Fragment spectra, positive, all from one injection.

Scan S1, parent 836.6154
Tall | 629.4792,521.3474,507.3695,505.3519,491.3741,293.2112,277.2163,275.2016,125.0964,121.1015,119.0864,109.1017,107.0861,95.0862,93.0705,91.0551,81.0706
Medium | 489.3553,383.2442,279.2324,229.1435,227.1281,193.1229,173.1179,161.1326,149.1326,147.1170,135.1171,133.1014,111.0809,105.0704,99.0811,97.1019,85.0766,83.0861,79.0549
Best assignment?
Low-mass fragments fit 173.1179 C9H17O3+, 161.1326 C12H17+, 149.1326 C11H17+, 147.1170 C11H15+, 135.1171 C10H15+, 133.1014 C10H13+, 125.0964 C8H13O+, 121.1015 C9H13+, 119.0864 C9H11+, 111.0809 C7H11O+, 109.1017 C8H13+, 107.0861 C8H11+, 105.0704 C8H9+, 99.0811 C6H11O+, 97.1019 C7H13+, 95.0862 C7H11+, 93.0705 C7H9+, 85.0766 C4H9N2+, 83.0861 C6H11+, 81.0706 C6H9+, 79.0549 C6H7+. Formula: undetermined. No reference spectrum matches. RT = 665 s

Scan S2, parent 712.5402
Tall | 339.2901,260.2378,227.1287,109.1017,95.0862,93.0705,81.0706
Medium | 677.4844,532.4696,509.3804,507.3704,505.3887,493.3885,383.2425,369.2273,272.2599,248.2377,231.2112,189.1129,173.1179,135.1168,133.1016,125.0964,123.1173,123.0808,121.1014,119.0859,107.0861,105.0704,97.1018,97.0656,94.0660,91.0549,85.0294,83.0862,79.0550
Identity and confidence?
Low-mass fragments fit 173.1179 C9H17O3+, 135.1168 C10H15+, 133.1016 C10H13+, 125.0964 C8H13O+, 123.1173 C9H15+, 123.0808 C8H11O+, 121.1014 C9H13+, 119.0859 C9H11+, 109.1017 C8H13+, 107.0861 C8H11+, 105.0704 C8H9+, 97.1018 C7H13+, 97.0656 C6H9O+, 95.0862 C7H11+, 93.0705 C7H9+, 91.0549 C7H7+, 83.0862 C6H11+, 81.0706 C6H9+, 79.0550 C6H7+. Formula: undetermined. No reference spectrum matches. RT = 660 s

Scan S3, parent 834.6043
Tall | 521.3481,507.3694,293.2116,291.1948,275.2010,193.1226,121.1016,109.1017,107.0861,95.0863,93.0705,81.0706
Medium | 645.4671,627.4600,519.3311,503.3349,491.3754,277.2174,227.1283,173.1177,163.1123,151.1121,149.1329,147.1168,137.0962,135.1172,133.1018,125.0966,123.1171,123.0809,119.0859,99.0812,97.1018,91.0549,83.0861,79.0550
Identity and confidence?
Low-mass fragments fit 173.1177 C9H17O3+, 163.1123 C11H15O+, 151.1121 C10H15O+, 149.1329 C11H17+, 137.0962 C9H13O+, 135.1172 C10H15+, 133.1018 C10H13+, 125.0966 C8H13O+, 123.1171 C9H15+, 123.0809 C8H11O+, 121.1016 C9H13+, 119.0859 C9H11+, 109.1017 C8H13+, 107.0861 C8H11+, 99.0812 C6H11O+, 97.1018 C7H13+, 95.0863 C7H11+, 93.0705 C7H9+, 91.0549 C7H7+, 83.0861 C6H11+, 81.0706 C6H9+, 79.0550 C6H7+. Formula: undetermined. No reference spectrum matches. RT = 667 s

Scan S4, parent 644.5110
Tall | 609.4735 [C36H65O7+ (loss of H2O + NH3)],467.3738 [C28H51O5+],455.3731,371.2432 [C20H35O6+],353.2327 [C20H33O5+],313.2740 [C19H37O3+],229.1438 [C12H21O4+],173.1176 [C9H17O3+],155.1069 [C9H15O2+],125.0964 [C8H13O+],109.1017 [C8H13+],97.1018 [C7H13+],95.0862 [C7H11+],81.0707 [C6H9+]
Medium | 437.3647 [C27H49O4+],239.2374 [C16H31O+],199.1330 [C11H19O3+],143.1069 [C8H15O2+],137.0963 [C9H13O+],123.1168 [C9H15+],119.0859 [C9H11+],111.0807 [C7H11O+],107.0861 [C8H11+],85.1020 [C6H13+],83.0862 [C6H11+],79.0551 [C6H7+]
Short | 469.3800,137.1330,93.0706,91.0549
Annotation?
Tentative composition C36H70NO8+. RT = 669 s

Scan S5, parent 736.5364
Tall | 547.3998 [C31H56NaO6+],493.3898 [C30H53O5+],437.2542,227.1282 [C12H19O4+],163.1119 [C11H15O+],135.1170 [C10H15+],109.1017 [C8H13+],95.0862 [C7H11+],81.0706 [C6H9+]
Medium | 265.2532 [C18H33O+],209.1176 [C12H17O3+],181.1226 [C11H17O2+],173.1176 [C9H17O3+],155.1069 [C9H15O2+],145.1015 [C11H13+],133.1017 [C10H13+],121.1018 [C9H13+],119.0859 [C9H11+],112.0876,111.0808 [C7H11O+],107.0862 [C8H11+],107.0497 [C7H7O+],97.1019 [C7H13+],93.0705 [C7H9+],91.0549 [C7H7+],85.0768,83.0863 [C6H11+],79.0549 [C6H7+]
Short | 437.1963,193.1229,149.1337 [C11H17+],137.0961 [C9H13O+],125.0965,123.1178,117.0702,95.0498 [C6H7O+]
What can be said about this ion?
Tentative composition C40H75NNaO9+. This ion alone may not settle the call. RT = 670 s

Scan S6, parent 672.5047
Tall | 637.4686 [C37H65O8+ (loss of H2O + NH3)],483.3690 [C28H51O6+],467.3742 [C28H51O5+],399.2385 [C21H35O7+],381.2271,227.1281 [C12H19O4+],189.1125 [C9H17O4+],125.0965 [C8H13O+],109.1017 [C8H13+],97.1018 [C7H13+],95.0861 [C7H11+]
Medium | 385.2219,313.2722,213.1137 [C11H17O4+],173.1172 [C9H17O3+],171.1013 [C9H15O3+],155.1072 [C9H15O2+],153.0913 [C9H13O2+],135.0809 [C9H11O+],107.0860 [C8H11+],93.0705 [C7H9+],85.1019 [C6H13+],83.0863 [C6H11+],81.0705 [C6H9+]
Short | 497.3837,481.3874,367.2118 [C20H31O6+],239.2379,123.1170,119.0860 [C9H11+],111.0810 [C7H11O+],79.0548 [C6H7+]
Which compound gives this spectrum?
Tentative composition C37H70NO9+. RT = 665 s

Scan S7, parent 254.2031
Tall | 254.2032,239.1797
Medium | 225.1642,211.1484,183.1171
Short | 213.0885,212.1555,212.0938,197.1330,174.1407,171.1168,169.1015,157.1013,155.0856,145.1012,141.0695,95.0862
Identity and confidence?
Formula: undetermined. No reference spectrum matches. RT = 661 s

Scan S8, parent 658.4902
Tall | 623.4521 [C36H63O8+ (loss of H2O + NH3)],483.3683 [C28H51O6+],469.3531 [C27H49O6+],467.3740 [C28H51O5+],453.3580 [C27H49O5+],385.2224 [C20H33O7+],367.2117,227.1281 [C12H19O4+],213.1124 [C11H17O4+],189.1124 [C9H17O4+],175.0967 [C8H15O4+],125.0964 [C8H13O+],109.1017 [C8H13+],97.1018 [C7H13+],95.0862 [C7H11+],83.0862 [C6H11+]
Medium | 313.2742 [C19H37O3+],229.1441 [C12H21O4+],173.1176 [C9H17O3+],171.1021 [C9H15O3+],159.1017 [C8H15O3+],157.0862 [C8H13O3+],155.1065 [C9H15O2+],141.0912 [C8H13O2+],139.0756 [C8H11O2+],135.0808 [C9H11O+],123.1173 [C9H15+],111.0810 [C7H11O+],107.0861 [C8H11+],93.0706 [C7H9+],85.1019 [C6H13+],81.0706 [C6H9+],79.0549 [C6H7+]
Short | 399.2375,239.2372 [C16H31O+],129.0915 [C7H13O2+]
Which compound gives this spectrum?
Tentative composition C36H68NO9+. RT = 658 s

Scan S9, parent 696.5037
Tall | 507.3689 [C30H51O6+],493.3894 [C30H53O5+],397.2226 [C21H33O7+],227.1279 [C12H19O4+],123.0809 [C8H11O+],109.1017 [C8H13+],95.0862 [C7H11+],81.0706 [C6H9+],79.0550 [C6H7+]
Medium | 661.4687 [C39H65O8+ (loss of H2O + NH3)],509.3848 [C30H53O6+],491.3749 [C30H51O5+],339.2901 [C21H39O3+],265.2534 [C18H33O+],229.1439 [C12H21O4+],225.1125 [C12H17O4+],189.1125 [C9H17O4+],187.0970 [C9H15O4+],173.1178 [C9H17O3+],169.0864 [C9H13O3+],155.1071 [C9H15O2+],153.0910 [C9H13O2+],151.0758 [C9H11O2+],141.0913 [C8H13O2+],135.1172 [C10H15+],135.0807 [C9H11O+],125.0966 [C8H13O+],123.1172 [C9H15+],121.1016 [C9H13+],119.0861 [C9H11+],111.0811 [C7H11O+],107.0861 [C8H11+],105.0704 [C8H9+],97.1018 [C7H13+],93.0707 [C7H9+],83.0863 [C6H11+]
What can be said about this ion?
Tentative composition C39H70NO9+. RT = 660 s

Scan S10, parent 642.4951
Tall | 467.3739 [C28H51O5+],453.3581 [C27H49O5+],369.2278 [C20H33O6+],173.1176 [C9H17O3+],109.1017 [C8H13+],95.0862 [C7H11+]
Medium | 383.2432 [C21H35O6+],159.1018 [C8H15O3+],155.1068 [C9H15O2+],141.0913 [C8H13O2+],119.0860 [C9H11+],85.1020 [C6H13+],83.0863 [C6H11+],81.0706 [C6H9+]
Short | 313.2735,239.2370,227.1279,137.0964,123.1173 [C9H15+],123.0808,97.1019,93.0704 [C7H9+]
What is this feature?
C36H68NO8+; most likely C36H64O8 as [M+NH4]+. No structure assigned. RT = 669 s

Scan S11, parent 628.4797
Tall | 467.3737 [C28H51O5+],453.3586 [C27H49O5+],439.3428 [C26H47O5+],355.2119 [C19H31O6+],109.1017 [C8H13+],95.0862 [C7H11+],81.0706 [C6H9+]
Medium | 173.1179 [C9H17O3+],159.1020 [C8H15O3+],155.1068 [C9H15O2+],141.0910 [C8H13O2+],127.0757 [C7H11O2+],123.1173 [C9H15+],119.0860 [C9H11+],107.0859 [C8H11+],97.1018 [C7H13+],93.0705 [C7H9+],85.1020 [C6H13+],83.0863 [C6H11+],79.0548 [C6H7+]
Short | 421.3442,407.3659,239.2377 [C16H31O+],173.1317,161.1326 [C12H17+],159.1145,147.1173,145.0861,137.1330 [C10H17+],135.1170 [C10H15+],133.1010,121.1015 [C9H13+],105.0708,99.0811 [C6H11O+]
Identity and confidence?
Tentative composition C35H66NO8+. RT = 666 s

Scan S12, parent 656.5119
Tall | 467.3738 [C28H51O5+],383.2433 [C21H35O6+],173.1175 [C9H17O3+],109.1017 [C8H13+],95.0862 [C7H11+]
Medium | 621.4734 [C37H65O7+ (loss of H2O + NH3)],481.3896 [C29H53O5+],453.3585 [C27H49O5+],341.2332 [C19H33O5+],313.2741 [C19H37O3+],193.1225 [C12H17O2+],155.1071 [C9H15O2+],137.0965 [C9H13O+],123.1174 [C9H15+],119.0861 [C9H11+],97.1018 [C7H13+],85.1018 [C6H13+],83.0863 [C6H11+],81.0706 [C6H9+]
Short | 291.1965 [C18H27O3+],282.2798,187.1333,133.1015,111.0810 [C7H11O+],107.0860,93.0704 [C7H9+],91.0549,79.0549
Best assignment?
Tentative composition C37H70NO8+. RT = 673 s

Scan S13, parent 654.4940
Tall | 493.3895 [C30H53O5+],479.3737 [C29H51O5+],465.3586 [C28H49O5+],355.2119 [C19H31O6+],109.1017 [C8H13+],95.0862 [C7H11+],81.0706 [C6H9+]
Medium | 381.2278 [C21H33O6+],265.2534 [C18H33O+],173.1176 [C9H17O3+],159.1016 [C8H15O3+],155.1069 [C9H15O2+],141.0907 [C8H13O2+],135.1175 [C10H15+],127.0754 [C7H11O2+],121.1017 [C9H13+],119.0864 [C9H11+],107.0861 [C8H11+],99.0812 [C6H11O+],97.1017 [C7H13+],93.0707 [C7H9+],83.0864 [C6H11+],79.0550 [C6H7+]
Short | 467.3720,395.2432,383.2432 [C21H35O6+],369.2282 [C20H33O6+],229.1428,153.0914,149.1326,137.0964 [C9H13O+],123.1170,111.1173,111.0809 [C7H11O+],97.0655
Annotation?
Tentative composition C37H68NO8+. RT = 667 s

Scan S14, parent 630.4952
Tall | 595.4592 [C35H63O7+ (loss of H2O + NH3)],467.3744 [C28H51O5+],455.3762 [C27H51O5+],453.3582 [C27H49O5+],357.2277 [C19H33O6+],339.2159,313.2742 [C19H37O3+],229.1445 [C12H21O4+],215.1283 [C11H19O4+],109.1017 [C8H13+],95.0862 [C7H11+],83.0863 [C6H11+],81.0708 [C6H9+]
Medium | 441.3582 [C26H49O5+],423.3614,356.2149,257.2483 [C16H33O2+],253.1939,239.2378 [C16H31O+],173.1316,173.1174 [C9H17O3+],159.1020 [C8H15O3+],155.1068 [C9H15O2+],147.1175 [C11H15+],141.0911 [C8H13O2+],129.0916 [C7H13O2+],125.0965 [C8H13O+],123.1174 [C9H15+],123.0809 [C8H11O+],121.1015 [C9H13+],111.0810 [C7H11O+],107.0860 [C8H11+],97.1017 [C7H13+],93.0706 [C7H9+],85.1019 [C6H13+],79.0549 [C6H7+]
Identity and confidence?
Tentative composition C35H68NO8+. RT = 664 s

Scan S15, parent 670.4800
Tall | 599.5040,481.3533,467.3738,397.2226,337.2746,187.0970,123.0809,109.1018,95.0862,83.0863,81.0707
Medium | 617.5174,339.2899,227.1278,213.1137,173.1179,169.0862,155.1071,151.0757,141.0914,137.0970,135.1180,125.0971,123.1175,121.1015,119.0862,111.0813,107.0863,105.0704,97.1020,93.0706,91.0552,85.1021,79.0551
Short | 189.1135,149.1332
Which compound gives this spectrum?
Low-mass fragments fit 173.1179 C9H17O3+, 155.1071 C9H15O2+, 141.0914 C8H13O2+, 137.0970 C9H13O+, 123.1175 C9H15+, 123.0809 C8H11O+, 121.1015 C9H13+, 119.0862 C9H11+, 111.0813 C7H11O+, 109.1018 C8H13+, 107.0863 C8H11+, 105.0704 C8H9+, 97.1020 C7H13+, 95.0862 C7H11+, 93.0706 C7H9+, 83.0863 C6H11+, 81.0707 C6H9+. Candidate ion formulas, none certain: C37H69NO7P+, score 0.37; C39H64N3O6+, score 0.23; C35H70NNaO7P+, score 0.16. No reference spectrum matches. RT = 659 s

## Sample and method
Source: Mus musculus
Instrument: Q Exactive
Sample metadata: method: C18 reverse phase, positive ESI, Q Exactive; material: feces; extract: methanol-water (4:1); health: healthy
Title: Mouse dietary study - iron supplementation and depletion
Tags: Dietary study, iron, metals
